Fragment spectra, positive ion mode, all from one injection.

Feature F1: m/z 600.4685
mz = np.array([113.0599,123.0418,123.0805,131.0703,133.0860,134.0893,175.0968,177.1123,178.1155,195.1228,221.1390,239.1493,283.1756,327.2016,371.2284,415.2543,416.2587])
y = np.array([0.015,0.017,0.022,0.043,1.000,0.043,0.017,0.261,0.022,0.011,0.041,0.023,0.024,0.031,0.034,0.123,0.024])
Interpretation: [M+NH4]+ of C30H62O10; probably Polidocanol, CCCCCCCCCCCCOCCOCCOCCOCCOCCOCCOCCOCCOCCO or a near isomer. Class: Organooxygen compounds. Observed at 7.8 min.
Fragment ions: 131.0703 C6H11O3+; 133.0860 C6H13O3+; 177.1123 C8H17O4+; 221.1390 C10H21O5+; 415.2543 C18H39O10+
Structure candidates for C30H62O10 [M+NH4]+, most likely first: Polidocanol, CCCCCCCCCCCCOCCOCCOCCOCCOCCOCCOCCOCCOCCO: 0.76; something else: 0.24

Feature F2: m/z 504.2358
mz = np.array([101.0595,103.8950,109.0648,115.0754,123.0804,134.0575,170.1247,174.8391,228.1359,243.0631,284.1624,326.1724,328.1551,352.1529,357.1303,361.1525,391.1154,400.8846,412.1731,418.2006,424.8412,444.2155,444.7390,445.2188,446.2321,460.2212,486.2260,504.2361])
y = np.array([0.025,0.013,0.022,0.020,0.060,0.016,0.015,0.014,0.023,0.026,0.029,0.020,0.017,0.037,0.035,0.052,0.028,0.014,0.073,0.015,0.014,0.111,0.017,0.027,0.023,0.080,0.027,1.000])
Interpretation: Tentative composition C28H35NNaO6+. Observed at 5.0 min.
Fragment ions: 101.0595 C5H9O2+; 109.0648 C7H9O+; 115.0754 C6H11O2+; 123.0804 C8H11O+; 134.0575 C6H9NNaO+; 228.1359 C13H19NNaO+; 243.0631 C12H12NaO4+; 284.1624 C16H23NNaO2+; 326.1724 C18H25NNaO3+; 328.1551 C19H22NO4+; 352.1529 C19H23NNaO4+; 357.1303 C18H22NaO6+; 361.1525 C19H23NO6+•; 391.1154 C21H20NaO6+; 412.1731 C21H27NNaO6+; 444.2155 C26H31NNaO4+; 460.2212 C27H33NaO5+•; 486.2260 C28H33NNaO5+; 504.2361 C28H35NNaO6+ precursor

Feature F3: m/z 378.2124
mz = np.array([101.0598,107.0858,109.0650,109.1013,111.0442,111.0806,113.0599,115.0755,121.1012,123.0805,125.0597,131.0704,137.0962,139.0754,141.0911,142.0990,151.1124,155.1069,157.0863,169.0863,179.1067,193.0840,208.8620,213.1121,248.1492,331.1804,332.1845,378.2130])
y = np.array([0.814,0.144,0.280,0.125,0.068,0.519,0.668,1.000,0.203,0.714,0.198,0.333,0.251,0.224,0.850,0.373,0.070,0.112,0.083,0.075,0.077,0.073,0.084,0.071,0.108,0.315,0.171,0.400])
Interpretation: Tentative composition C17H32NO8+. Observed at 6.4 min.
Fragment ions: 101.0598 C5H9O2+; 107.0858 C8H11+; 109.0650 C7H9O+; 109.1013 C8H13+; 111.0442 C6H7O2+; 111.0806 C7H11O+; 113.0599 C6H9O2+; 115.0755 C6H11O2+; 121.1012 C9H13+; 123.0805 C8H11O+; 125.0597 C7H9O2+; 131.0704 C6H11O3+; 137.0962 C9H13O+; 139.0754 C8H11O2+; 141.0911 C8H13O2+; 151.1124 C10H15O+; 155.1069 C9H15O2+; 157.0863 C8H13O3+; 169.0863 C9H13O3+; 179.1067 C11H15O2+; 213.1121 C11H17O4+; 248.1492 C11H22NO5+; 378.2130 C17H32NO8+ precursor

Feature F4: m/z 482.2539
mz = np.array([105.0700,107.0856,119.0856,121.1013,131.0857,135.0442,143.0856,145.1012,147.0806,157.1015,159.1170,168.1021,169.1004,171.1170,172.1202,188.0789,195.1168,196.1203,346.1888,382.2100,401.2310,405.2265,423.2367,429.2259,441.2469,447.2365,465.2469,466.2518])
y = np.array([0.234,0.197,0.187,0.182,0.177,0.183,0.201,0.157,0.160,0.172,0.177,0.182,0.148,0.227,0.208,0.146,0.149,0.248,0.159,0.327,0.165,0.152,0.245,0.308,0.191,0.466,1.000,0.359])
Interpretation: Tentative composition C28H36NO6+. A better scan would help confirm this. Observed at 5.0 min.

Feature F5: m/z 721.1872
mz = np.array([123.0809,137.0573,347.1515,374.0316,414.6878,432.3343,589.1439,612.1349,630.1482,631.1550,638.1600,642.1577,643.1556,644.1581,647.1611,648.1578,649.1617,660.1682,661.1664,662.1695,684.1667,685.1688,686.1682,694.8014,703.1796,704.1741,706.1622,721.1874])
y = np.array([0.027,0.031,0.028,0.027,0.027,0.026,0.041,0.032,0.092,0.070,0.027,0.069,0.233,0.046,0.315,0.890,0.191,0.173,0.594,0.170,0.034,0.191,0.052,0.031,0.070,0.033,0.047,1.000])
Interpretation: Precursor loses C2H4O2 to 661.1664. Formula: undetermined. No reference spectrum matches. Observed at 6.0 min.

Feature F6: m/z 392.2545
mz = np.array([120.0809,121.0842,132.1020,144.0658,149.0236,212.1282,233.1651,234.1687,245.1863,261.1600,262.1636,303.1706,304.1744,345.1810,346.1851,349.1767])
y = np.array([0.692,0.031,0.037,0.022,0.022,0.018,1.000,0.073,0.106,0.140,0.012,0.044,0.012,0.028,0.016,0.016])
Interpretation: [M+H]+ of C21H33N3O4; a weak lead is Phe-Leu-Leu, CC(C)CC(NC(=O)C(CC(C)C)NC(=O)C(N)Cc1ccccc1)C(=O)O or something close to it. Class: Polypeptides. Observed at 4.0 min.
Fragment ions: 120.0809 C8H10N+; 233.1651 C14H21N2O+; 245.1863 C12H25N2O3+; 261.1600 C15H21N2O2+; 303.1706 C17H23N2O3+
Structure candidates for C21H33N3O4 [M+H]+, most likely first: Phe-Leu-Leu, CC(C)CC(NC(=O)C(CC(C)C)NC(=O)C(N)Cc1ccccc1)C(=O)O: 0.34; Phe-Leu-Ile, CCC(C)C(NC(=O)C(CC(C)C)NC(=O)C(N)Cc1ccccc1)C(=O)O: 0.14; Phe-Ile-Leu, CCC(C)C(NC(=O)C(N)Cc1ccccc1)C(=O)NC(CC(C)C)C(=O)O: 0.08; Phe-Ile-Ile, CCC(C)C(NC(=O)C(NC(=O)C(N)Cc1ccccc1)C(C)CC)C(=O)O: 0.05; something else: 0.39

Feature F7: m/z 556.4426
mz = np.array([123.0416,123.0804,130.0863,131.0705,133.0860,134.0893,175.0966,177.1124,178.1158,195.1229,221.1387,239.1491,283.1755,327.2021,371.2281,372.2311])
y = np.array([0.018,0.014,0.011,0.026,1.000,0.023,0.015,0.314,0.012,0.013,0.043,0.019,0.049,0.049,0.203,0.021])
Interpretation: [M+NH4]+ of C28H58O9; a weak lead is Octaethylene glycol monododecyl ether, CCCCCCCCCCCCOCCOCCOCCOCCOCCOCCOCCOCCO or something close to it. Class: Organooxygen compounds. Observed at 7.8 min.
Fragment ions: 133.0860 C6H13O3+; 177.1124 C8H17O4+; 221.1387 C10H21O5+; 283.1755 C12H27O7+; 327.2021 C14H31O8+; 371.2281 C16H35O9+
Structure candidates for C28H58O9 [M+NH4]+, most likely first: Octaethylene glycol monododecyl ether, CCCCCCCCCCCCOCCOCCOCCOCCOCCOCCOCCOCCO: 0.68; something else: 0.32

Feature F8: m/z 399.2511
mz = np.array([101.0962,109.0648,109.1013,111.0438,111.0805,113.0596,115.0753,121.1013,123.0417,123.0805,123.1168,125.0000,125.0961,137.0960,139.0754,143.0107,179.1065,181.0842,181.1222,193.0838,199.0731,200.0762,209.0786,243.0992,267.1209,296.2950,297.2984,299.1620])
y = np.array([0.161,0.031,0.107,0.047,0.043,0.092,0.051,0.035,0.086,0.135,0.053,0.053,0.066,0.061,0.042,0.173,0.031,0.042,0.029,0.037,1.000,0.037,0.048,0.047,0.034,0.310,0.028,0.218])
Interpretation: Likely Tri(butoxyethyl)phosphate, CCCCOCCOP(=O)(OCCOCCCC)OCCOCCCC (C18H39O7P, [M+H]+). Class: Organic phosphoric acids and derivatives. Observed at 7.5 min.
Fragment ions: 101.0962 C6H13O+ (*CCOCCCC); 109.1013 C8H13+; 111.0438 C6H7O2+; 111.0805 C7H11O+; 113.0596 C6H9O2+; 115.0753 C6H11O2+; 123.0805 C8H11O+; 123.1168 C9H15+; 125.0000 C2H6O4P+; 125.0961 C8H13O+; 137.0960 C9H13O+; 139.0754 C8H11O2+; 143.0107 C2H8O5P+; 199.0731 C6H16O5P+; 243.0992 C8H20O6P+; 299.1620 C12H28O6P+ (*OP(=O)(OCCOCCCC)OCCOCCCC)
Structure candidates for C18H39O7P [M+H]+, most likely first: Tri(butoxyethyl)phosphate, CCCCOCCOP(=O)(OCCOCCCC)OCCOCCCC: 0.90; something else: 0.10

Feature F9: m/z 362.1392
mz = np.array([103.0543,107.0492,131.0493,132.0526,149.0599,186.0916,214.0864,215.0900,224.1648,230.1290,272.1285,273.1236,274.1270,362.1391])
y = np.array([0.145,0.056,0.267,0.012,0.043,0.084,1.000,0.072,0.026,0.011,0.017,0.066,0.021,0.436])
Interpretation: Fragments with one fitting formula: 107.0492 C7H7O+, 103.0543 C8H7+. Formula: undetermined. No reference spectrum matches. Observed at 4.0 min.

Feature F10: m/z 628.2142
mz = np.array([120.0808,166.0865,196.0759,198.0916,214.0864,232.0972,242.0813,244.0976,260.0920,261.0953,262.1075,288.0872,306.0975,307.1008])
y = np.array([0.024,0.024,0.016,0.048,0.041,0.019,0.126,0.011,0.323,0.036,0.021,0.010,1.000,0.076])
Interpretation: Ranked ion formulas (unconfirmed): C30H34N3O12+, score 0.13. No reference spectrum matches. Observed at 4.3 min.

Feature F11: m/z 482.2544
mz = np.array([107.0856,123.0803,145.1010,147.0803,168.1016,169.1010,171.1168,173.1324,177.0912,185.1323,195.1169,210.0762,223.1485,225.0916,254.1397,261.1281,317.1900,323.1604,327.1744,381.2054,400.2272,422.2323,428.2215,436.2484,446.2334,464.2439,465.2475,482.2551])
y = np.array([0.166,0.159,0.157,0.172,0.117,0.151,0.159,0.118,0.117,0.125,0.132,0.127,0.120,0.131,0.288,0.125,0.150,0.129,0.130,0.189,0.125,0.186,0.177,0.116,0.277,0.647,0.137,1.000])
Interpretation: Tentative composition C28H36NO6+. A better scan would help confirm this. Observed at 4.6 min.
Fragment ions: 107.0856 C8H11+; 123.0803 C8H11O+; 145.1010 C11H13+; 147.0803 C10H11O+; 168.1016 C9H14NO2+; 169.1010 C13H13+; 171.1168 C13H15+; 173.1324 C13H17+; 177.0912 C11H13O2+; 185.1323 C14H17+; 195.1169 C15H15+; 210.0762 C10H12NO4+; 223.1485 C17H19+; 225.0916 C15H13O2+; 254.1397 C13H20NO4+; 261.1281 C19H17O+; 317.1900 C23H25O+; 381.2054 C24H29O4+; 400.2272 C27H30NO2+; 422.2323 C26H32NO4+; 428.2215 C28H30NO3+; 436.2484 C27H34NO4+; 446.2334 C28H32NO4+; 464.2439 C28H34NO5+; 482.2551 C28H36NO6+ precursor

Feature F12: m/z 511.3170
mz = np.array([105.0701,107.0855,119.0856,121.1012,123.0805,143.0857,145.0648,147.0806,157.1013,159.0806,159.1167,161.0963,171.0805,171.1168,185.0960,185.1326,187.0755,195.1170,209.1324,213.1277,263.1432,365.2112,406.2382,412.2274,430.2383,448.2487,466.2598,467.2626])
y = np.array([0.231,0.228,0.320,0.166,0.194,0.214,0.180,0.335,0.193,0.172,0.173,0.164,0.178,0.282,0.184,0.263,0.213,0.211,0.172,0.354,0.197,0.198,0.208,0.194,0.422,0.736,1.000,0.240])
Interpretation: Precursor loses C2H7N to 466.2598. Ranked ion formulas (unconfirmed): C30H43N2O5+, score 0.51. Under C30H43N2O5+: fragments: 466.2598 C28H36NO5+, 448.2487 C28H34NO4+, 430.2383 C28H32NO3+, 412.2274 C28H30NO2+, 406.2382 C26H32NO3+, 365.2112 C24H29O3+, 263.1432 C19H19O+, 213.1277 C15H17O+, 209.1324 C16H17+, 195.1170 C15H15+, 187.0755 C12H11O2+, 185.1326 C14H17+, 185.0960 C13H13O+, 171.1168 C13H15+, 171.0805 C12H11O+, 161.0963 C11H13O+, 159.1167 C12H15+, 159.0806 C11H11O+, 157.1013 C12H13+, 147.0806 C10H11O+, 145.0648 C10H9O+, 143.0857 C11H11+, 123.0805 C8H11O+, 121.1012 C9H13+, 119.0856 C9H11+, 107.0855 C8H11+, 105.0701 C8H9+. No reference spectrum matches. Observed at 5.6 min.

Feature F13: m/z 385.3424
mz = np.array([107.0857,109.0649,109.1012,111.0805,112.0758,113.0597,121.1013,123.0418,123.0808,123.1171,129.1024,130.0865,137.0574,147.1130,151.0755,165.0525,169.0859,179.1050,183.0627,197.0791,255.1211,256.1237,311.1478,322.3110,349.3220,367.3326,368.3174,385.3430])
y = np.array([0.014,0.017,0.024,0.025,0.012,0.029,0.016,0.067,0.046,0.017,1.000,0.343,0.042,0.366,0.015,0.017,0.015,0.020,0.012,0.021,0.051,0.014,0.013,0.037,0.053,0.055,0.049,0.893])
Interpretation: [M+H]+ of C22H44N2O3; probably Lys-C16:0, CCCCCCCCCCCCCCCC(=O)NC(CCCCN)C(=O)O or a near isomer. Class: Carboxylic acids and derivatives. Observed at 6.8 min.
Fragment ions: 123.0808 C8H11O+; 129.1024 C6H13N2O+; 130.0865 C6H12NO2+; 147.1130 C6H15N2O2+; 349.3220 C22H41N2O+; 367.3326 C22H43N2O2+; 368.3174 C22H42NO3+; 385.3430 C22H45N2O3+ precursor
Structure candidates for C22H44N2O3 [M+H]+, most likely first: Lys-C16:0, CCCCCCCCCCCCCCCC(=O)NC(CCCCN)C(=O)O: 0.20; something else: 0.80

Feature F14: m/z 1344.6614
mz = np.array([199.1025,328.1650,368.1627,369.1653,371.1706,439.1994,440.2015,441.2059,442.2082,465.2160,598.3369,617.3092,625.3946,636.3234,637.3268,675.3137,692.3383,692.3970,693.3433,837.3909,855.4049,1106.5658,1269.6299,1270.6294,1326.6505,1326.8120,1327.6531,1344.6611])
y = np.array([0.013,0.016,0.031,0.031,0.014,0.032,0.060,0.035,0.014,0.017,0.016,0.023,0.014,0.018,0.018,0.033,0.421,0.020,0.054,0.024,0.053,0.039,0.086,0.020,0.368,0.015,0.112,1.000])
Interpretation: Precursor loses H2O to 1326.6505, C2H5NO2 to 1269.6299. Formula: undetermined. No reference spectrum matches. Observed at 5.8 min.

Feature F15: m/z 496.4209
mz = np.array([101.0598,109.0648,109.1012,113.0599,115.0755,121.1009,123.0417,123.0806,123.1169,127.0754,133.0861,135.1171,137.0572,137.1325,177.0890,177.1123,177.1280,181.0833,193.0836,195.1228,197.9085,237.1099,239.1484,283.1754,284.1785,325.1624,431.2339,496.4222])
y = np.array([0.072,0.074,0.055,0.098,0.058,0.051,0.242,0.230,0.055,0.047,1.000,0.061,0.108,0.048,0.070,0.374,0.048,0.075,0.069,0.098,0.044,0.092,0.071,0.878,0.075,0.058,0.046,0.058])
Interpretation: Likely formula C26H54O7 ([M+NH4]+, ion C26H58NO7+). Class: Organooxygen compounds. Observed at 7.8 min.
Fragment ions: 101.0598 C5H9O2+; 109.0648 C7H9O+; 109.1012 C8H13+; 113.0599 C6H9O2+; 115.0755 C6H11O2+; 121.1009 C9H13+; 123.0806 C8H11O+; 123.1169 C9H15+; 127.0754 C7H11O2+; 135.1171 C10H15+; 137.1325 C10H17+; 177.1280 C12H17O+; 195.1228 C8H19O5+; 239.1484 C10H23O6+; 283.1754 C12H27O7+; 496.4222 C26H58NO7+ precursor
Structure candidates for C26H54O7 [M+NH4]+, most likely first: 3,6,9,12,15,18-Hexaoxadotriacontan-1-ol, CCCCCCCCCCCCCCOCCOCCOCCOCCOCCOCCO: 0.43; CCCCCCCCCCCCC(C)OCCOCCOCCOCCOCCOCCO (in silico): 0.07; something else: 0.50

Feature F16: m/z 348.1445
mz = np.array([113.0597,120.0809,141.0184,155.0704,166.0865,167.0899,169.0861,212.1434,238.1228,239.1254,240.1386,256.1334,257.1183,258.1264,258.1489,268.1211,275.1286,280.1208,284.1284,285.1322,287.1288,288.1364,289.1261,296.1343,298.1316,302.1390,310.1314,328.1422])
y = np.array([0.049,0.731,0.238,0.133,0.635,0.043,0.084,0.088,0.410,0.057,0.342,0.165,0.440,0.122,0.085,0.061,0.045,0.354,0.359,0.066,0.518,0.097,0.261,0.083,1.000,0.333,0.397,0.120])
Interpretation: Likely formula C18H21NO6 ([M+H]+, ion C18H22NO6+). Observed at 5.7 min.
Fragment ions: 113.0597 C6H9O2+; 120.0809 C8H10N+; 141.0184 C6H5O4+; 155.0704 C8H11O3+; 166.0865 C9H12NO2+; 169.0861 C9H13O3+; 212.1434 C15H18N+; 238.1228 C16H16NO+; 240.1386 C16H18NO+; 256.1334 C16H18NO2+; 257.1183 C16H17O3+; 258.1489 C16H20NO2+; 275.1286 C16H19O4+; 284.1284 C17H18NO3+; 287.1288 C17H19O4+; 302.1390 C17H20NO4+

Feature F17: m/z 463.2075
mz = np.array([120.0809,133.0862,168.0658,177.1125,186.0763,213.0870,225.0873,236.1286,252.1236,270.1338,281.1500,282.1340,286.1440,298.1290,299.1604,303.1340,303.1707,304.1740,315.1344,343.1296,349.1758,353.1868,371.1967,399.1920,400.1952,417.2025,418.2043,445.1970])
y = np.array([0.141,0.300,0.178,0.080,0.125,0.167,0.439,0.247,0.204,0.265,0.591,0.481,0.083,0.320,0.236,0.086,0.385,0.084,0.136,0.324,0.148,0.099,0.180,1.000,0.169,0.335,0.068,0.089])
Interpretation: Likely formula C23H30N2O8 ([M+H]+, ion C23H31N2O8+). Class: Carboxylic acids and derivatives. Observed at 4.0 min.
Fragment ions: 120.0809 C8H10N+; 133.0862 C6H13O3+; 168.0658 C8H10NO3+; 177.1125 C8H17O4+; 186.0763 C8H12NO4+; 213.0870 C9H13N2O4+; 225.0873 C10H13N2O4+; 236.1286 C13H18NO3+; 252.1236 C13H18NO4+; 270.1338 C13H20NO5+; 281.1500 C14H21N2O4+; 282.1340 C14H20NO5+; 286.1440 C17H20NO3+; 298.1290 C14H20NO6+; 299.1604 C14H23N2O5+; 303.1340 C16H19N2O4+; 303.1707 C17H23N2O3+; 315.1344 C17H19N2O4+; 343.1296 C18H19N2O5+; 349.1758 C18H25N2O5+; 353.1868 C21H25N2O3+; 371.1967 C21H27N2O4+; 399.1920 C22H27N2O5+; 417.2025 C22H29N2O6+; 445.1970 C23H29N2O7+

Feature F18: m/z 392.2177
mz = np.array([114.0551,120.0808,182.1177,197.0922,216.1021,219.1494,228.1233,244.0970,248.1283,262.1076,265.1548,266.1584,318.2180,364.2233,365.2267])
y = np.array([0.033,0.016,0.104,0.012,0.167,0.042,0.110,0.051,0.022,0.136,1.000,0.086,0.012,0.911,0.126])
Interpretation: Tentative composition C20H30N3O5+. Another ion of the same compound would help confirm this. Observed at 4.3 min.
Fragment ions: 182.1177 C10H16NO2+; 216.1021 C13H14NO2+; 219.1494 C13H19N2O+; 228.1233 C11H18NO4+; 244.0970 C14H14NO3+; 262.1076 C14H16NO4+; 265.1548 C14H21N2O3+; 364.2233 C19H30N3O4+

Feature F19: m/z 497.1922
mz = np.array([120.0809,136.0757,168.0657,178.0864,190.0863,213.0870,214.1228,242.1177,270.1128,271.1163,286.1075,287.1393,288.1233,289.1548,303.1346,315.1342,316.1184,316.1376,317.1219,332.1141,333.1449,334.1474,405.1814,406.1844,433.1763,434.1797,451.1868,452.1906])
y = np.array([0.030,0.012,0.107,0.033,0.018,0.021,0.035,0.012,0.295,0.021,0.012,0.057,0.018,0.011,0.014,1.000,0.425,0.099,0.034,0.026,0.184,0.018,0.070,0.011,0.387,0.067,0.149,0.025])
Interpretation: Likely formula C26H28N2O8 ([M+H]+, ion C26H29N2O8+). Class: Carboxylic acids and derivatives. Observed at 4.3 min.
Fragment ions: 168.0657 C8H10NO3+; 270.1128 C16H16NO3+; 287.1393 C16H19N2O3+; 315.1342 C17H19N2O4+; 316.1184 C17H18NO5+; 333.1449 C17H21N2O5+; 405.1814 C24H25N2O4+; 433.1763 C25H25N2O5+; 451.1868 C25H27N2O6+

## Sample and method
Sample origin: Streptomyces sp. BK387
Instrument: Q Exactive
Sample metadata: material: culture supernatant; extract: methanol-water (1:1); medium: R2A; method: C18 reverse phase, positive mode, Q Exactive; strain: Streptomyces sp. BK387
Title: Populus trees 153 microbial isolates
Tags: Populus tree, Plant-microbiome
